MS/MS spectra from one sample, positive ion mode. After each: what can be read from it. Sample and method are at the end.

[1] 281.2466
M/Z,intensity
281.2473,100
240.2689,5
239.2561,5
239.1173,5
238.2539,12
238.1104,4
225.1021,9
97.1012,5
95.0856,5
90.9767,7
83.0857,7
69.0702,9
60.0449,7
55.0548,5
Tentative composition C18H33O2+. RT = 409 s

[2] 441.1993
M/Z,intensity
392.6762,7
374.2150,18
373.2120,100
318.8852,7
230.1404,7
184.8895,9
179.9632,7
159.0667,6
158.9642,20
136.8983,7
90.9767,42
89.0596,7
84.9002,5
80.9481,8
Low-mass fragments fit 159.0667 C8H7N4+, 89.0596 C4H9O2+. No formula scored well. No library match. RT = 445 s

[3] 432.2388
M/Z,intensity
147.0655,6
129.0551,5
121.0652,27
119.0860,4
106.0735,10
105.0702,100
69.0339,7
Tentative composition C24H34NO6+. (p = 0.85). RT = 325 s.
Peaks:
- m/z 147.0655 C6H11O4+
- m/z 129.0551 C6H9O3+
- m/z 121.0652 C8H9O+
- m/z 105.0702 C8H9+
- m/z 69.0339 C4H5O+

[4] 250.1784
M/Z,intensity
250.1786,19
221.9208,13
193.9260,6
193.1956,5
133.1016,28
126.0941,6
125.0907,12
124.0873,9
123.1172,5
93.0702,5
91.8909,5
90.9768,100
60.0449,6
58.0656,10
Low-mass fragments fit 123.1172 C9H15+, 60.0449 C2H6NO+, 58.0656 C3H8N+. No formula scored well. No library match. RT = 579 s

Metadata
Species: Rattus norvegicus
Instrument: Q Exactive
Sex: female
Dataset: Nicotine Feeding Response Metabolomics
MassIVE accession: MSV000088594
